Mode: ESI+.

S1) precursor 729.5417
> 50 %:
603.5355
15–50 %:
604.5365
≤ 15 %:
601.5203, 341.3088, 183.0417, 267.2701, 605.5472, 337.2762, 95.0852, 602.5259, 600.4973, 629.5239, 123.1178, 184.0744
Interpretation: [M+H]+ of C41H77O8P; a weak lead is CCCCCC=CCC=CCCCCCCCC(=O)OC(COC(=O)CCCCCCCCCCCCCCCCC)COP(=O)(O)OCC or something close to it. Confidence 0.63. Retention time: 480 s.
Structure candidates for C41H77O8P [M+H]+, most likely first: 0.63 CCCCCC=CCC=CCCCCCCCC(=O)OC(COC(=O)CCCCCCCCCCCCCCCCC)COP(=O)(O)OCC; 0.37 other
Fragment ions: m/z 95.0852 C7H11+; m/z 183.0417 C5H12O5P+; m/z 601.5203 C39H69O4+; m/z 603.5355 C39H71O4+; m/z 605.5472 C39H73O4+; m/z 629.5239 C37H74O5P+

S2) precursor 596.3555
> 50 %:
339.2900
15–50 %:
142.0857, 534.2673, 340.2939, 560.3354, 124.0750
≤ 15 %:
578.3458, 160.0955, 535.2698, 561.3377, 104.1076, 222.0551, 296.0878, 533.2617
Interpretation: Precursor loses H2O to 578.3458, 2 H2O to 560.3354. Small ions: 104.1076 C5H14NO+. Retention time: 429 s.

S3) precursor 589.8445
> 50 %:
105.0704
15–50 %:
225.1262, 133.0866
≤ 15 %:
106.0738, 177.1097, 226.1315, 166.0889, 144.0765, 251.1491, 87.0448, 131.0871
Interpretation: Small ions: 144.0765 C5H10N3O2+, 133.0866 C6H13O3+, 105.0704 C8H9+. Retention time: 442 s.

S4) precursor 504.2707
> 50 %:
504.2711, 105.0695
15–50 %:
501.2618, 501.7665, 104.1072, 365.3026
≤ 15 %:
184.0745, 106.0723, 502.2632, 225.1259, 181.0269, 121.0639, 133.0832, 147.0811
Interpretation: Small ions: 105.0695 C8H9+, 104.1072 C5H14NO+. Retention time: 444 s.

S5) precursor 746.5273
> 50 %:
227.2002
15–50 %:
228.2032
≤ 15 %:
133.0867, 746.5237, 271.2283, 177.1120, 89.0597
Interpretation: Likely CCCCCCCCCCCC(=O)OCCOCCOCCOCCOCCOCCOCCOCCOCCOCCOCCOCCO or a close isomer (C36H72O14, [M+NH4]+). Confidence 0.72. Retention time: 450 s.
Structure candidates for C36H72O14 [M+NH4]+, most likely first: 0.72 CCCCCCCCCCCC(=O)OCCOCCOCCOCCOCCOCCOCCOCCOCCOCCOCCOCCO; 0.28 other
Fragment ions: m/z 133.0867 C6H13O3+; m/z 227.2002 C14H27O2+; m/z 746.5237 C36H76NO14+ (precursor)

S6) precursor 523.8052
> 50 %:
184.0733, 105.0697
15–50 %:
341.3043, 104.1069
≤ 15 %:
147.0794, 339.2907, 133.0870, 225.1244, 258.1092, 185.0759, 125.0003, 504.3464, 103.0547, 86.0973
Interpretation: Small ions: 105.0697 C8H9+, 104.1069 C5H14NO+. Retention time: 443 s.

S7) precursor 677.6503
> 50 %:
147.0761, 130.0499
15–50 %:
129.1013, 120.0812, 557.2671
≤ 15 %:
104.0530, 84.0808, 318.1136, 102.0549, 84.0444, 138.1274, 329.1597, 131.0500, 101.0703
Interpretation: Small ions: 147.0761 C5H11N2O3+, 138.1274 C9H16N+, 130.0499 C5H8NO3+, 120.0812 C8H10N+, 102.0549 C4H8NO2+, 101.0703 C4H9N2O+, 84.0808 C5H10N+, 84.0444 C4H6NO+. Retention time: 301 s.

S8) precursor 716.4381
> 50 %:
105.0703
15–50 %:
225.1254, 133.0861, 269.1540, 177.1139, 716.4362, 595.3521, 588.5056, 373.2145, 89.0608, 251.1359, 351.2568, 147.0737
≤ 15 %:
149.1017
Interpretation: Small ions: 133.0861 C6H13O3+, 105.0703 C8H9+. Retention time: 448 s.

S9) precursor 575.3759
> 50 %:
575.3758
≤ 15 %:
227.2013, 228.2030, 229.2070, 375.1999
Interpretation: The ion is C28H56NaO10+. Another ion of the same compound would help confirm this. Retention time: 453 s.

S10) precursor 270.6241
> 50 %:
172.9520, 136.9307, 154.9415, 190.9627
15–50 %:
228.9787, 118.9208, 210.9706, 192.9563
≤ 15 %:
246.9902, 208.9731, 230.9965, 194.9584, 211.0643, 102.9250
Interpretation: Likely inorganic or metal-containing ion. Confidence 0.80. Retention time: 410 s.

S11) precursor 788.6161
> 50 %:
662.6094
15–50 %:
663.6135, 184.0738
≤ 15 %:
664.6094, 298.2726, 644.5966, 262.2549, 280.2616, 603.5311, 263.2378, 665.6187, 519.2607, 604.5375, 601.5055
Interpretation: Tentatively the lipid PC 36:1 (C44H86NO8P, [M+H]+). Confidence 0.53. Retention time: 500 s.
Fragment ions: m/z 184.0738 C5H15NO4P+; m/z 263.2378 C18H31O+; m/z 298.2726 C18H36NO2+; m/z 644.5966 C42H78NO3+; m/z 662.6094 C42H80NO4+

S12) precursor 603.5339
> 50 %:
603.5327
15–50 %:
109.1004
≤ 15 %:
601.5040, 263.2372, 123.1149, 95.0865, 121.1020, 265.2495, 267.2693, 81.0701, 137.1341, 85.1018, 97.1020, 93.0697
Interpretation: Small ions: 109.1004 C8H13+, 93.0697 C7H9+, 85.1018 C6H13+, 81.0701 C6H9+. Retention time: 588 s.

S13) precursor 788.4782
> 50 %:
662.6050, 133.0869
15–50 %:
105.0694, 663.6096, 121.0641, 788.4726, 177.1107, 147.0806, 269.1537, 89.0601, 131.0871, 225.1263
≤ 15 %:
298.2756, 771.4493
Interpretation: Precursor loses NH3 to 771.4493. Small ions: 105.0694 C8H9+, 89.0601 C4H9O2+. Retention time: 388 s.

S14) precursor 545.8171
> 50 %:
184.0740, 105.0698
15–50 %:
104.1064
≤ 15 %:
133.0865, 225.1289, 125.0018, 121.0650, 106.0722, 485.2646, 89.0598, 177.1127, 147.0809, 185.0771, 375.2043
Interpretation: Small ions: 133.0865 C6H13O3+, 121.0650 C8H9O+, 105.0698 C8H9+, 104.1064 C5H14NO+, 89.0598 C4H9O2+. Retention time: 443 s.

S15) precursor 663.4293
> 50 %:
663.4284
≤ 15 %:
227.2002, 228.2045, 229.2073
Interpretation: Likely CCCCCCCCCCCC(=O)OCCOCCOCCOCCOCCOCCOCCOCCOCCOCCO or a close isomer (C32H64O12, [M+Na]+). Retention time: 451 s.

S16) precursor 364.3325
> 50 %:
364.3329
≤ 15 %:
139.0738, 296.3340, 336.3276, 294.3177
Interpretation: Ion formula probably C22H42N3O+. Retention time: 504 s.

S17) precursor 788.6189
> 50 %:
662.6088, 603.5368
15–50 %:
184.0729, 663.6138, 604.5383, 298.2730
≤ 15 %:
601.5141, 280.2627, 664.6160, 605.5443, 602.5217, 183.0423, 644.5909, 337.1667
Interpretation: Tentatively the lipid PC 36:1 (C44H86NO8P, [M+H]+). Confidence 0.52. Retention time: 594 s.
Fragment ions: m/z 183.0423 C5H12O5P+; m/z 184.0729 C5H15NO4P+; m/z 280.2627 C18H34NO+; m/z 298.2730 C18H36NO2+; m/z 662.6088 C42H80NO4+

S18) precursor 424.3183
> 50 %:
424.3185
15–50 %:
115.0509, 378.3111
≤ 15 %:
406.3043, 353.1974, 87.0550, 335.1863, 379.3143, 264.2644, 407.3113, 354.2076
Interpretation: Precursor loses CH2O2 to 378.3111. Small ions: 87.0550 C3H7N2O+. Retention time: 427 s.

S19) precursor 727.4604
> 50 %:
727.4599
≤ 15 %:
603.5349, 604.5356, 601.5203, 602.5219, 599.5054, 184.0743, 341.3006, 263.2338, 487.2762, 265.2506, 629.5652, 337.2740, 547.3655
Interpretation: Ion formula probably C37H68NaO12+. Another ion of the same compound would help confirm this. Retention time: 460 s.

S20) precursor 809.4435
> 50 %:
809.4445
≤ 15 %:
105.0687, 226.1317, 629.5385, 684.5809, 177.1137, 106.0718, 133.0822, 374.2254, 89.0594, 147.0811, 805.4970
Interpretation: Ion formula probably C44H66NaO12+. Another ion of the same compound would help confirm this. Retention time: 446 s.

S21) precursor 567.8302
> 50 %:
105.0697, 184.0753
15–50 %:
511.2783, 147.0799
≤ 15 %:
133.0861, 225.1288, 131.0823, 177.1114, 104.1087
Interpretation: Small ions: 133.0861 C6H13O3+, 105.0697 C8H9+. Retention time: 443 s.

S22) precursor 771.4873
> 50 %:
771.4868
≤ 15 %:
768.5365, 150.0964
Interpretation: Ion formula probably C39H72NaO13+. Another ion of the same compound would help confirm this. Retention time: 458 s.

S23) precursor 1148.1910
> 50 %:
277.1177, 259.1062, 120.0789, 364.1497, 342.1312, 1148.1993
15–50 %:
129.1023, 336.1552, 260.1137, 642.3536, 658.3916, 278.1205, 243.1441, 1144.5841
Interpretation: Small ions: 129.1023 C6H13N2O+. Retention time: 329 s.

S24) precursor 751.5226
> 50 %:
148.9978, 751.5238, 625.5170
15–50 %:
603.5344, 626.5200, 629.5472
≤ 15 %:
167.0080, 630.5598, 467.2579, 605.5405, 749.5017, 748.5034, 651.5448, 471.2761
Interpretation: Ion C41H77NaO8P+, likely [M+Na]+ of C41H77O8P; structure open. Likely class: Glycerophospholipids. Confidence 0.95. Retention time: 517 s.
Structure candidates for C41H77O8P [M+Na]+, most likely first: 0.30 CCCCCCCCC=CCCCCCCCC(=O)OCC(COP(=O)(O)OCC)OC(=O)CCCCCCCC=CCCCCCCCC; 0.07 CCCCCCCCC=CCCCCCCCC(=O)OCC(COP(=O)(OC)OC)OC(=O)CCCCCCCC=CCCCCCCCC; 0.63 other
Fragment ions: m/z 148.9978 C2H7NaO4P+; m/z 167.0080 C2H9NaO5P+; m/z 629.5472 C39H74NaO4+; m/z 751.5238 C41H77NaO8P+ (precursor)

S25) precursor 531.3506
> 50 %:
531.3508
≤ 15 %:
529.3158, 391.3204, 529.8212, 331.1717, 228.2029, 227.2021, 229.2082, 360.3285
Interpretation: Ion formula probably C26H52NaO9+. Retention time: 455 s.

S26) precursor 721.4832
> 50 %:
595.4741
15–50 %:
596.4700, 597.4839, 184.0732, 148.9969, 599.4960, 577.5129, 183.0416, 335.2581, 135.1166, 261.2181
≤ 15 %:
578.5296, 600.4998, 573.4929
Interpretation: Ion C41H70O8P+, likely [M+H]+ of C41H69O8P; structure open. Confidence 0.82. Retention time: 506 s.
Structure candidates for C41H69O8P [M+H]+, most likely first: 0.17 CCC=CCC=CCC=CCCCCCCCC(=O)OCC(COP(=O)(O)OCC)OC(=O)CCCCCCCC=CCC=CCC=CCC; 0.83 other
Fragment ions: m/z 135.1166 C10H15+; m/z 183.0416 C5H12O5P+; m/z 184.0732 C9H12O4+•; m/z 335.2581 C21H35O3+; m/z 595.4741 C39H63O4+

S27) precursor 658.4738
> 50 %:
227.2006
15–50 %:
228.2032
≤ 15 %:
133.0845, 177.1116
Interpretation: Likely CCCCCCCCCCCC(=O)OCCOCCOCCOCCOCCOCCOCCOCCOCCOCCO or a close isomer (C32H64O12, [M+NH4]+). Likely class: Fatty Acyls. Confidence 0.75. Retention time: 452 s.
Structure candidates for C32H64O12 [M+NH4]+, most likely first: 0.75 CCCCCCCCCCCC(=O)OCCOCCOCCOCCOCCOCCOCCOCCOCCOCCO; 0.25 other
Fragment ions: m/z 227.2006 C14H27O2+

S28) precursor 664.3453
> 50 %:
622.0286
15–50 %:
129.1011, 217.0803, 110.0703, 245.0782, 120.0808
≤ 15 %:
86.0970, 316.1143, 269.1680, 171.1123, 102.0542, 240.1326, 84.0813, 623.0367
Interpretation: Small ions: 120.0808 C8H10N+, 102.0542 C4H8NO2+, 86.0970 C5H12N+, 84.0813 C5H10N+. Retention time: 287 s.

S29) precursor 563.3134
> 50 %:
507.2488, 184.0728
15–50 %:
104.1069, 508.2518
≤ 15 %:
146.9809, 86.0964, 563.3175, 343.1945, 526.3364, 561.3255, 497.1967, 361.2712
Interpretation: Precursor loses C4H8 to 507.2488. Small ions: 104.1069 C5H14NO+, 86.0964 C5H12N+. Retention time: 414 s.

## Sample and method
Source given for the study: food metagenome
Instrument: maXis
Extract: ethanol-water (19:1)
Method: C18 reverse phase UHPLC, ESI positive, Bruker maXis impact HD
Setting: solid material, frozen
Material: Meat_sticks_baby_food_NS_as_to_type_of_meat
Dataset: GFOP - Food - Beverage - Data set 1
Keywords: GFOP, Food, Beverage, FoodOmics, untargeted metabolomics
